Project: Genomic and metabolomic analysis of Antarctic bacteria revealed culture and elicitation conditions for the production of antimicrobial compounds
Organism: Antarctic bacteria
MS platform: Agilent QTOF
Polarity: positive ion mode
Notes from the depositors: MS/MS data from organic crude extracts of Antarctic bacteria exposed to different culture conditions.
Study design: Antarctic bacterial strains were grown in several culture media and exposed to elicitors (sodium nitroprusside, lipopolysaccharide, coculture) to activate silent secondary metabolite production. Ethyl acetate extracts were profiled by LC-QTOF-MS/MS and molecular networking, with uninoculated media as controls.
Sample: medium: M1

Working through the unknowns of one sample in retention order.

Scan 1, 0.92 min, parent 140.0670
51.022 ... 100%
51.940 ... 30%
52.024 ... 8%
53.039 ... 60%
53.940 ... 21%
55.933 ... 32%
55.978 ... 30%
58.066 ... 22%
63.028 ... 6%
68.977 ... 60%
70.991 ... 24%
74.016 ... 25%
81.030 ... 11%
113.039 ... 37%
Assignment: Composition C5H11NNaO2+; not identified further. Another ion of the same compound would help confirm this. Much of the strong signal is not assigned to this ion.

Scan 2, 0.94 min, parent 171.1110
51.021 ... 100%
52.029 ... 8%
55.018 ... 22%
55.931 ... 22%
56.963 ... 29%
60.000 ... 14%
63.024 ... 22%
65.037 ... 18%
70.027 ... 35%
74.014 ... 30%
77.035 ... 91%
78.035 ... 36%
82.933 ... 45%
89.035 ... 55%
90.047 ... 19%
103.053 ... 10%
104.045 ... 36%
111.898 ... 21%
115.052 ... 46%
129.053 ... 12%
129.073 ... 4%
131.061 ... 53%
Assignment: Tentative composition C8H15N2O2+. A better scan would help confirm this. Much of the strong signal is not assigned to this ion.

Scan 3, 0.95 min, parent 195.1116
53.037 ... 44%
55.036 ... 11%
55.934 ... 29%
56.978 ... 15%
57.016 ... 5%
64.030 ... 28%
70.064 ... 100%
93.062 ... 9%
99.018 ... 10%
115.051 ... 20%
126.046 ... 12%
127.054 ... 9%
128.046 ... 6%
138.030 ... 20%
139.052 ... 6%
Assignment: Tentative composition C10H15N2O2+. (p = 0.64).
Peaks:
- 115.051: C4H7N2O2+
- 99.018: C3H3N2O2+
- 70.064: C4H8N+
- 53.037: C4H5+

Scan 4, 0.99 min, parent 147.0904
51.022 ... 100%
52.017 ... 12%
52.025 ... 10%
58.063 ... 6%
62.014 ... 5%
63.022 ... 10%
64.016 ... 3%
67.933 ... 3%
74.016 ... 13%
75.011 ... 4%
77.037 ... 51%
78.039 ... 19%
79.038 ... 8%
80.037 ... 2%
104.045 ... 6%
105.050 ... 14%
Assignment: Tentatively Dimethylbenzimidazole, Cc1cc2nc[nH]c2cc1C (C9H10N2, [M+H]+). (p = 0.70).
Peaks:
- 77.037: C6H5+
- 63.022: C5H3+
- 52.017: C3H2N+
- 51.022: C4H3+
Possible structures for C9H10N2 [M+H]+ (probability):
- Dimethylbenzimidazole, Cc1cc2nc[nH]c2cc1C (70%)
- not listed (30%)

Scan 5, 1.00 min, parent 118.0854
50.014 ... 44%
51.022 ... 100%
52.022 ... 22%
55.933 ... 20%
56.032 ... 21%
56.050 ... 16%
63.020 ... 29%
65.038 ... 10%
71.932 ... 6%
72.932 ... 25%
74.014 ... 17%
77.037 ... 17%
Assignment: Composition C5H12NO2+; not identified further. A better scan would help confirm this. (p = 0.90).
Peaks:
- 65.038: C5H5+
- 56.050: C3H6N+
- 51.022: C4H3+

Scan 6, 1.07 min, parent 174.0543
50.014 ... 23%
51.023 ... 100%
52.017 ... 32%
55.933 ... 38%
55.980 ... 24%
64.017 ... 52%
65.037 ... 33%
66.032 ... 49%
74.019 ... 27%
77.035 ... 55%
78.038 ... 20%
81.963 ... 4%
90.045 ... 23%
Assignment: Ion C10H8NO2+, likely [M+H]+ of C10H7NO2; structure open. (p = 0.79).
Peaks:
- 65.037: C5H5+
- 64.017: C4H2N+
- 52.017: C3H2N+
- 51.023: C4H3+
Possible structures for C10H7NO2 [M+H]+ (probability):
- 1-Nitronaphthalene, O=[N+]([O-])c1cccc2ccccc12 (21%)
- 2-Nitronaphthalene, O=[N+]([O-])c1ccc2ccccc2c1 (6%)
- not listed (73%)

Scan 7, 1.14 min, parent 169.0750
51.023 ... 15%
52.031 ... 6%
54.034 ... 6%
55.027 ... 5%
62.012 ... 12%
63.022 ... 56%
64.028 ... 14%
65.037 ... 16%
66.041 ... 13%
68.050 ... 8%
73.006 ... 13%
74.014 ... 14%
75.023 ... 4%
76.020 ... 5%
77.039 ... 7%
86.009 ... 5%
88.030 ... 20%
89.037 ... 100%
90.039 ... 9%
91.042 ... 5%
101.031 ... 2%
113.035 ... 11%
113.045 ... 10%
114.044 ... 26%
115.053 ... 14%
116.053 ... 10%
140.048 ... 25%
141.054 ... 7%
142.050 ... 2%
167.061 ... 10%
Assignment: Tentatively Norharman, c1ccc2c(c1)[nH]c1cnccc12 (C11H8N2, [M+H]+). (p = 0.52).
Peaks:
- 140.048: C10H6N+
- 115.053: C9H7+
- 89.037: C7H5+
- 77.039: C6H5+
- 65.037: C5H5+
- 63.022: C5H3+
- 54.034: C3H4N+
- 51.023: C4H3+
Possible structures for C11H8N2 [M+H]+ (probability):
- Norharman, c1ccc2c(c1)[nH]c1cnccc12 (52%)
- C1=Cc2c[nH]c3cccc(c23)C=N1 (4%)
- not listed (44%)

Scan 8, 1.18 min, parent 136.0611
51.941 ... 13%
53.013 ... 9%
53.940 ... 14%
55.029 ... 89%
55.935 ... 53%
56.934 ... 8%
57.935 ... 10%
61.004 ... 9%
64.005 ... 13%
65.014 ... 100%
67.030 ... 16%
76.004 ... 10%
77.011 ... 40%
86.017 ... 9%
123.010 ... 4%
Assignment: Composition C5H6N5+; not identified further. A better scan would help confirm this. (p = 0.98).
Peaks:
- 67.030: C3H3N2+
- 65.014: C3HN2+
- 55.029: C2H3N2+
- 53.013: C2HN2+

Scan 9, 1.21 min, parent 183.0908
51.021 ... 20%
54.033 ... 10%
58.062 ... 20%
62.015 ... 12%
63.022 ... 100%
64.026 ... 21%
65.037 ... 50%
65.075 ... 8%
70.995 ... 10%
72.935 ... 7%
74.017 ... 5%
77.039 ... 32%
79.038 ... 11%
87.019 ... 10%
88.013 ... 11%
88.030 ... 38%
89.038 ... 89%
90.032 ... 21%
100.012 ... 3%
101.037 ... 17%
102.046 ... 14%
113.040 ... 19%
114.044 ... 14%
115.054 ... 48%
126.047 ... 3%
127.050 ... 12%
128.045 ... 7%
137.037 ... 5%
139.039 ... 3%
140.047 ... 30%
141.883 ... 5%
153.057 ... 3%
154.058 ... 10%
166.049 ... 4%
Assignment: Tentatively Harman, Cc1nccc2c1[nH]c1ccccc12 (C12H10N2, [M+H]+). (p = 0.52).
Peaks:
- 140.047: C10H6N+
- 115.054: C9H7+
- 113.040: C9H5+
- 101.037: C8H5+
- 90.032: C6H4N+
- 89.038: C7H5+
- 77.039: C6H5+
- 65.037: C5H5+
- 63.022: C5H3+
- 54.033: C3H4N+
- 51.021: C4H3+
Possible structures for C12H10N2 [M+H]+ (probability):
- Harman, Cc1nccc2c1[nH]c1ccccc12 (52%)
- Marinoquinoline A, Cc1nc2ccccc2c2cc[nH]c12 (3%)
- not listed (45%)

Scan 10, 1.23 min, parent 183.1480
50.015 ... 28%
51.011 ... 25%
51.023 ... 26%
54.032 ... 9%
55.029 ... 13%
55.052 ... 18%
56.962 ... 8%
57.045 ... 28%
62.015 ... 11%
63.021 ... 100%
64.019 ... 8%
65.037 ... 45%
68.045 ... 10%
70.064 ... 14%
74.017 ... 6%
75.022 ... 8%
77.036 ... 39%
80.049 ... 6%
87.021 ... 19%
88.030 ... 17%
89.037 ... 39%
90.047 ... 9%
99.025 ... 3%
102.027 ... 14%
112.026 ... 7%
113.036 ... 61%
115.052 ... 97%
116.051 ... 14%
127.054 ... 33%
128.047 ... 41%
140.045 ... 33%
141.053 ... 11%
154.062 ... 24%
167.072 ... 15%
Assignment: Tentative composition C10H19N2O+. A better scan would help confirm this. Much of the strong signal is not assigned to this ion.

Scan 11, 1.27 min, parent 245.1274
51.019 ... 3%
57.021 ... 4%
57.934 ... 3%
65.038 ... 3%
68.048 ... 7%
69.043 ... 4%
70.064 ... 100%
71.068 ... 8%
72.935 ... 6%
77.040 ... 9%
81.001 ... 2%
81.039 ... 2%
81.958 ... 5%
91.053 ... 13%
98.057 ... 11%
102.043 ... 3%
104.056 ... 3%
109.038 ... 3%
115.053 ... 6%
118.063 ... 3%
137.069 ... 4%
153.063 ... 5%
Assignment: Tentatively cyclo(L-Phe-D-Pro), O=C1NC(Cc2ccccc2)C(=O)N2CCCC12 or a related isomer (C14H16N2O2, [M+H]+). (p = 0.68).
Peaks:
- 115.053: C9H7+
- 91.053: C7H7+
- 70.064: C4H8N+
- 68.048: C4H6N+
Possible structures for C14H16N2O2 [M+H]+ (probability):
- cyclo(L-Phe-D-Pro), O=C1NC(Cc2ccccc2)C(=O)N2CCCC12 (68%)
- not listed (32%)

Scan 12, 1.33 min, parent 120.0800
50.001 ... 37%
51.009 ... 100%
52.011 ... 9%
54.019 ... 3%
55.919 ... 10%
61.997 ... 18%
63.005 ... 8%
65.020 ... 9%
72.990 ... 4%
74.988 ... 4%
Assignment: Tentative composition C8H10N+. A better scan would help confirm this. (p = 0.74)

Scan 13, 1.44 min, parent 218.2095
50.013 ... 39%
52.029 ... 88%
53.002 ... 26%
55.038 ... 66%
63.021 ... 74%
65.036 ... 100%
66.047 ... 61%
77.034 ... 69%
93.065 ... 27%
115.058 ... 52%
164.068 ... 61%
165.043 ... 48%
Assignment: Tentative composition C12H28NO2+. A better scan would help confirm this. Much of the strong signal is not assigned to this ion.

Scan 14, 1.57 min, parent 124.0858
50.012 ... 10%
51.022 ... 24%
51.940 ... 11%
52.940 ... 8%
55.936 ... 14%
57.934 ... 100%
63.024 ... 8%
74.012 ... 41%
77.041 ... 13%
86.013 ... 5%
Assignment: Likely inorganic or metal-containing ion. A better scan would help confirm this. (p = 0.75)

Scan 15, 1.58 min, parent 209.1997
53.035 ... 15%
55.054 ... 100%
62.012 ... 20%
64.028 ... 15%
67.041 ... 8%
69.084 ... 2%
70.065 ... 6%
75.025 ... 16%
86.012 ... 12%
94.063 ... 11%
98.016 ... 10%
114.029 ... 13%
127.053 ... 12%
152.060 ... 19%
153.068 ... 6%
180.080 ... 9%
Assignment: Composition C13H25N2+; not identified further. A better scan would help confirm this. Much of the strong signal is not assigned to this ion.

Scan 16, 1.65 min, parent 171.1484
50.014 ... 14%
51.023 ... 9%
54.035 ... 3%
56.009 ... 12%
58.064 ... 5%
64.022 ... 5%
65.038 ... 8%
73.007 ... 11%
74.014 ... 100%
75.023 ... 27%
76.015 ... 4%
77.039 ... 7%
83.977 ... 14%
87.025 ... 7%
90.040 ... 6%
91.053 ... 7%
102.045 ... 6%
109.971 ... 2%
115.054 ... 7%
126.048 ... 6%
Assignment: Tentative composition C9H19N2O+. A better scan would help confirm this.
